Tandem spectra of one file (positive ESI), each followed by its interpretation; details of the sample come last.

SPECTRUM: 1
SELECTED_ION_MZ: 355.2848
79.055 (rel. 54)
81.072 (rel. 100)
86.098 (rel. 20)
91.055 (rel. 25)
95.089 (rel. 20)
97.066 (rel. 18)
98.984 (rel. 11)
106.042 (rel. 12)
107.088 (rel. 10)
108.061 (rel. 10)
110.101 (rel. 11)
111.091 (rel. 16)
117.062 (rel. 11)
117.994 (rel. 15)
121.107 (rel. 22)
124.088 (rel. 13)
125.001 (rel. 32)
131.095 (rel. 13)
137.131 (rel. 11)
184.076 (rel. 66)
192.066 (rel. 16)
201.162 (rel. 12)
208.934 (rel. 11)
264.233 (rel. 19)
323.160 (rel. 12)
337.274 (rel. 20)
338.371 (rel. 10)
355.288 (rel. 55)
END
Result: Neutral losses: H2O to 337.274. Small ions: 97.066 C6H9O+, 91.055 C7H7+, 86.098 C5H12N+, 81.072 C6H9+, 79.055 C6H7+. Possible markers: 91.055 (benzyl or tropylium). No formula scored well. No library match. tR 217 s.

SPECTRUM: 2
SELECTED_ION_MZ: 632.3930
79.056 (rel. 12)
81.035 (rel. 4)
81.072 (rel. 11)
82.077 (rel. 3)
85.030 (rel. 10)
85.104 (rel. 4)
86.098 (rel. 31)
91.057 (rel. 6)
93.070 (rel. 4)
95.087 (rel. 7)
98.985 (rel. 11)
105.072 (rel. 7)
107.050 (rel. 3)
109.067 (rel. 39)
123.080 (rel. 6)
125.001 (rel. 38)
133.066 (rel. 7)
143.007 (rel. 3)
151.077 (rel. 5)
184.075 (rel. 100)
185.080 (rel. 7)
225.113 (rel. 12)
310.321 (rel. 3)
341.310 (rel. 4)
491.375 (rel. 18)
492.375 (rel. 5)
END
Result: Best ion formula, uncertain: C32H59NO9P+. Class: Glycerophospholipids. tR 217 s.
Peak formulas, by exact mass: 85.030 = C4H5O2+; 86.098 = C5H12N+; 93.070 = C7H9+; 98.985 = H4O4P+; 123.080 = C8H11O+; 133.066 = C9H9O+; 151.077 = C9H11O2+; 225.113 = C12H17O4+; 491.375 = C30H51O5+

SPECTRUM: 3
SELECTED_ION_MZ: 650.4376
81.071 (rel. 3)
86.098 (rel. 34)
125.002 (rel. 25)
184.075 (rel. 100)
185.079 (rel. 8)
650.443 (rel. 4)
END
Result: Tentatively the lipid PC 25:1;O (C33H65NO9P, [M]+). tR 218 s.

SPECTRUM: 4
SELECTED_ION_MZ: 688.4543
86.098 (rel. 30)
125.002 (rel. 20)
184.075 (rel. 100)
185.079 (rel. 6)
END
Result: Best ion formula, uncertain: C36H67NO9P+. Class: Glycerophospholipids. tR 221 s.

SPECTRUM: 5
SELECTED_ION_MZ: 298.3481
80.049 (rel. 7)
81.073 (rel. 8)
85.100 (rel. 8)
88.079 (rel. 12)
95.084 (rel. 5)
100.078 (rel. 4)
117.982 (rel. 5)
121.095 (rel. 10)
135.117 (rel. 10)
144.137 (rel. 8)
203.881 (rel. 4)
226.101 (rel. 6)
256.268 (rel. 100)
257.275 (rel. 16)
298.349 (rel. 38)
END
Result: Best ion formula, uncertain: C20H44N+. This scan alone may not settle the call. Some main peaks are unassigned, so the spectrum may be mixed. tR 221 s.

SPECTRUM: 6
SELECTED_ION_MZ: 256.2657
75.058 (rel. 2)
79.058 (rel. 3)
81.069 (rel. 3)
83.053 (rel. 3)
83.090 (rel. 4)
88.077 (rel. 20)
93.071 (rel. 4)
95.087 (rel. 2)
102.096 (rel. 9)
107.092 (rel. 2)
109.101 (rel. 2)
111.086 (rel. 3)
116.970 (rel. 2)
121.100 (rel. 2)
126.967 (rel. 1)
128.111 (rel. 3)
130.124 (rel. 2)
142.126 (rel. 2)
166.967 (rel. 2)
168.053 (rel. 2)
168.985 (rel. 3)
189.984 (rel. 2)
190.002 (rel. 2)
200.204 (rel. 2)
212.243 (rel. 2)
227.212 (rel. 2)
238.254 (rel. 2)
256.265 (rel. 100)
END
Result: Composition C16H34NO+; not identified further. This scan alone may not settle the call. tR 222 s.

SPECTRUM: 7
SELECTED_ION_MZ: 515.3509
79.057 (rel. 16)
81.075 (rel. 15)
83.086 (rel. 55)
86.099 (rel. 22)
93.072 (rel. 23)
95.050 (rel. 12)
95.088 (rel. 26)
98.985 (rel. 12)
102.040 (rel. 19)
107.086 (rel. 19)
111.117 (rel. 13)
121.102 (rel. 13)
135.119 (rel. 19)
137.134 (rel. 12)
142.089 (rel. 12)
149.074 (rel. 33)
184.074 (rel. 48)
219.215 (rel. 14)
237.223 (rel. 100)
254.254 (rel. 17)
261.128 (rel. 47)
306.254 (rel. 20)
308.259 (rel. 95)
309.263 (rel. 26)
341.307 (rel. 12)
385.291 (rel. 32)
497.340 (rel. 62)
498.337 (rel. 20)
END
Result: Neutral losses: H2O to 497.340. Small ions: 137.134 C10H17+, 121.102 C9H13+, 111.117 C8H15+, 107.086 C8H11+, 83.086 C6H11+. No formula scored well. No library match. tR 223 s.

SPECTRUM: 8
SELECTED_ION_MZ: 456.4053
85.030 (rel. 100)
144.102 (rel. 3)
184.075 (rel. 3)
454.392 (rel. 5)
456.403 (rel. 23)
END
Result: Composition C27H54NO4+; not identified further. This scan alone may not settle the call. Some main peaks are unassigned, so the spectrum may be mixed. tR 227 s.

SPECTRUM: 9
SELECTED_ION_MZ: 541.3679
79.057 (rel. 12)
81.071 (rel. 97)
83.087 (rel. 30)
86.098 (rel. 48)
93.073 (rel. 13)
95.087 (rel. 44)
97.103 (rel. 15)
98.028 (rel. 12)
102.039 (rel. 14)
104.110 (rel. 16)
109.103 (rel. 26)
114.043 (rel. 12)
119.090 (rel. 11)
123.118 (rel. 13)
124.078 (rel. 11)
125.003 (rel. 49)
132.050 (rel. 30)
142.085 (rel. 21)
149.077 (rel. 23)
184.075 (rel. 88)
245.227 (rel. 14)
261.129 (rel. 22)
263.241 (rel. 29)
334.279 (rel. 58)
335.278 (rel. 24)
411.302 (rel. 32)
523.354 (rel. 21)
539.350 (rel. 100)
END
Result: Small ions: 123.118 C9H15+, 86.098 C5H12N+, 83.087 C6H11+, 81.071 C6H9+. No formula scored well. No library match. tR 229 s.

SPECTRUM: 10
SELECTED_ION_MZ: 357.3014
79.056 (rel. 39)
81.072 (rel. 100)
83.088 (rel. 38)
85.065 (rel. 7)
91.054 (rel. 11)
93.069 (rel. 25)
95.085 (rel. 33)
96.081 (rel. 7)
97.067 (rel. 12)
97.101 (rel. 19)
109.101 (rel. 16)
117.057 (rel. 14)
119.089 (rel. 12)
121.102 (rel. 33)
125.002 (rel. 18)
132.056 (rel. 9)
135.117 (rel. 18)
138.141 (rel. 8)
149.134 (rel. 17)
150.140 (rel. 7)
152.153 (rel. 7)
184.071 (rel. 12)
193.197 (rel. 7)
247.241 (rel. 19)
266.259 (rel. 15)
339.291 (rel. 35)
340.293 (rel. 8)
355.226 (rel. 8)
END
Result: Composition C21H41O4+; not identified further. tR 231 s.

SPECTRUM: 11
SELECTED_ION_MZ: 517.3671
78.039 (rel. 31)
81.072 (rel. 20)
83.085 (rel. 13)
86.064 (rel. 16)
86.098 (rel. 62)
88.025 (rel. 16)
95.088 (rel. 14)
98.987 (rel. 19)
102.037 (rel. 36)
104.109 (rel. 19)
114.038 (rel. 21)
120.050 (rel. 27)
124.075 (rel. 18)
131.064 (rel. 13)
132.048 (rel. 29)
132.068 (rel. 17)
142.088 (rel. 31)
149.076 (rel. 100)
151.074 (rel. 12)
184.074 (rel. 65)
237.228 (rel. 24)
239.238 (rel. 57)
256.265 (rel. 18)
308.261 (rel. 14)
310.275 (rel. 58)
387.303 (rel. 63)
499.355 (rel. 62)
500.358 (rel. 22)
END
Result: Neutral losses: H2O to 499.355. Small ions: 142.088 C7H12NO2+, 86.098 C5H12N+, 83.085 C6H11+. No formula scored well. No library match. tR 231 s.

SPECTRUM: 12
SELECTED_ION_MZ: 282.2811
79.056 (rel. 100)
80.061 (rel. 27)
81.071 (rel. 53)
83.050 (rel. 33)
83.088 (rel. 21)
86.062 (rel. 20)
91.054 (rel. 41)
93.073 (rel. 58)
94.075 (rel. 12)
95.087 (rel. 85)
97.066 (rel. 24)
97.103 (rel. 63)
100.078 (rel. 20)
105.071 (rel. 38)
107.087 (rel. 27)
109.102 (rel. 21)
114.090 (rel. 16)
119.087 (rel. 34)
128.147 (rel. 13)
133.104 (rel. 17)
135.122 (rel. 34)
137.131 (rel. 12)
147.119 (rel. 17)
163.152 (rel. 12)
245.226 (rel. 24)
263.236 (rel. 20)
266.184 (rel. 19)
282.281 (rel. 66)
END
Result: Best ion formula, uncertain: C18H36NO+. tR 232 s.
Peak formulas, by exact mass: 81.071 = C6H9+; 83.050 = C5H7O+; 86.062 = C4H8NO+; 91.054 = C7H7+; 95.087 = C7H11+; 97.066 = C6H9O+; 97.103 = C7H13+; 105.071 = C8H9+; 107.087 = C8H11+; 109.102 = C8H13+; 114.090 = C6H12NO+; 119.087 = C9H11+; 137.131 = C10H17+; 282.281 = C18H36NO+ precursor

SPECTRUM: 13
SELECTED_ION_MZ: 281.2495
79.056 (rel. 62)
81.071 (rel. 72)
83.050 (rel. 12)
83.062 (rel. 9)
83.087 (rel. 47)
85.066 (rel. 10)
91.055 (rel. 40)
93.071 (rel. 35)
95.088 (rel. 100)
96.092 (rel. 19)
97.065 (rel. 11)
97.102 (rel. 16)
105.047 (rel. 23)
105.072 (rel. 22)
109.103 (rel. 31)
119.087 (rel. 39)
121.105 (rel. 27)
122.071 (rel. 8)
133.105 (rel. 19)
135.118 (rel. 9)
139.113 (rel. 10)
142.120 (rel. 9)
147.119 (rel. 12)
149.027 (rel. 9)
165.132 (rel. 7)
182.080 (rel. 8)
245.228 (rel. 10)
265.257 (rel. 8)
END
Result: Best ion formula, uncertain: C18H33O2+. tR 233 s.
Peak formulas, by exact mass: 81.071 = C6H9+; 83.050 = C5H7O+; 83.087 = C6H11+; 85.066 = C5H9O+; 91.055 = C7H7+; 93.071 = C7H9+; 97.065 = C6H9O+; 97.102 = C7H13+; 109.103 = C8H13+; 119.087 = C9H11+; 135.118 = C10H15+; 139.113 = C9H15O+; 245.228 = C18H29+ (2 H2O lost)

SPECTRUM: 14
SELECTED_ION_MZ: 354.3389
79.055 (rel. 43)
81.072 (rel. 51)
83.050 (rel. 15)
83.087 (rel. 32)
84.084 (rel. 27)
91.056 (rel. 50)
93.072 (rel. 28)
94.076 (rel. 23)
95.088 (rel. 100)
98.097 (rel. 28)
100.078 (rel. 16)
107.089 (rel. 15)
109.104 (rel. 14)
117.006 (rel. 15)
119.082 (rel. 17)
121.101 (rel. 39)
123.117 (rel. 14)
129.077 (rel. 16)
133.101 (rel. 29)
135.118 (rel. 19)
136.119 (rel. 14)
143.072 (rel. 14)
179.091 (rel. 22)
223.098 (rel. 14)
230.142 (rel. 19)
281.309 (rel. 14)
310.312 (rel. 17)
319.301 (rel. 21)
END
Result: Composition C22H44NO2+; not identified further. This scan alone may not settle the call. tR 234 s.

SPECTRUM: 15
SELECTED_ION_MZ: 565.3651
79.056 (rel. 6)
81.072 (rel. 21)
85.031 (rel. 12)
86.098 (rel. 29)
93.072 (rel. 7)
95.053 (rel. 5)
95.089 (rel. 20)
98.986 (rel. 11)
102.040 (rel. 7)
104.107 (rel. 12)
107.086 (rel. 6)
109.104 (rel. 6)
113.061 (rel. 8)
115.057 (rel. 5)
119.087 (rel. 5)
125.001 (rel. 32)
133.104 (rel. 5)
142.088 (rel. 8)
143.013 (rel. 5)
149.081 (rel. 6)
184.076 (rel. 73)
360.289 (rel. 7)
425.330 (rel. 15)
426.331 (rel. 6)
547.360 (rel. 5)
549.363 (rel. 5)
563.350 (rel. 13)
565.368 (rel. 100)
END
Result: Small ions: 142.088 C7H12NO2+, 107.086 C8H11+, 104.107 C5H14NO+, 86.098 C5H12N+. Possible markers: 104.107 (choline). No formula scored well. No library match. tR 234 s.

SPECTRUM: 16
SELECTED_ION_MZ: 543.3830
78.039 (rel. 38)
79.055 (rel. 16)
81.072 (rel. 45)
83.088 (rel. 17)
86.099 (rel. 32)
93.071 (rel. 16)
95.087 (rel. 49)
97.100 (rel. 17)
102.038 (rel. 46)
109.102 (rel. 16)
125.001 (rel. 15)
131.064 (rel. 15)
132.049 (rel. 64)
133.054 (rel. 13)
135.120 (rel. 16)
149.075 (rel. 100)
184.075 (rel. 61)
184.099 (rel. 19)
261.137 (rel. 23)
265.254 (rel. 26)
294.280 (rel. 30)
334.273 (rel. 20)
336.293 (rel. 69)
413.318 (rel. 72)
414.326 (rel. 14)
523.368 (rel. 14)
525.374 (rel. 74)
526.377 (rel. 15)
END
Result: Neutral losses: H2O to 525.374. Small ions: 109.102 C8H13+, 97.100 C7H13+, 95.087 C7H11+, 93.071 C7H9+, 79.055 C6H7+. Tentative formulas, best first: C29H55N2O5S+, score 0.42. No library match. tR 238 s.

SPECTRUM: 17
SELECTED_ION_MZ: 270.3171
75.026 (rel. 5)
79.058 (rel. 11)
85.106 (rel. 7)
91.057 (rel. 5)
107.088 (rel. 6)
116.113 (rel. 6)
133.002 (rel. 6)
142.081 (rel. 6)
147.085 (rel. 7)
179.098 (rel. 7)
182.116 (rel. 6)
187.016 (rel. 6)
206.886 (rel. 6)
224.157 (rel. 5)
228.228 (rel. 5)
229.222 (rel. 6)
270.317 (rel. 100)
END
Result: Composition C18H40N+; not identified further. This scan alone may not settle the call. tR 239 s.

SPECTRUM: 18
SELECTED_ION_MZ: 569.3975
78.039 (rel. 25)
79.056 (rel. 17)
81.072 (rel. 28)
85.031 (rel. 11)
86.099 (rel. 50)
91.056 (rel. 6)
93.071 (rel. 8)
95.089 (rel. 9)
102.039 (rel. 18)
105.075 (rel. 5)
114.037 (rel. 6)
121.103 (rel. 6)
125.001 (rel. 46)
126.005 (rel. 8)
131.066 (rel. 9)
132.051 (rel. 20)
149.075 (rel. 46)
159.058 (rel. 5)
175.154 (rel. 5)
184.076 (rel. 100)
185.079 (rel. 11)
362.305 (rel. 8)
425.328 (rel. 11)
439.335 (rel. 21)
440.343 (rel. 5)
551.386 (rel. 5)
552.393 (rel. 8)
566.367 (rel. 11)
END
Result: Small ions: 121.103 C9H13+, 93.071 C7H9+. No formula scored well. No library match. tR 242 s.

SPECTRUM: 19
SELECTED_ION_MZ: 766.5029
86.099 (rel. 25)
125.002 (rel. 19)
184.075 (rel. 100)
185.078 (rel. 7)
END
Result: Tentatively the lipid PC 34:6;O (C42H72NO9P, [M+H]+). tR 243 s.

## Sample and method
Source: Mus musculus
Acquired on: maXis
Health: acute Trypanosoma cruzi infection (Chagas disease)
Material: heart tissue
Dataset: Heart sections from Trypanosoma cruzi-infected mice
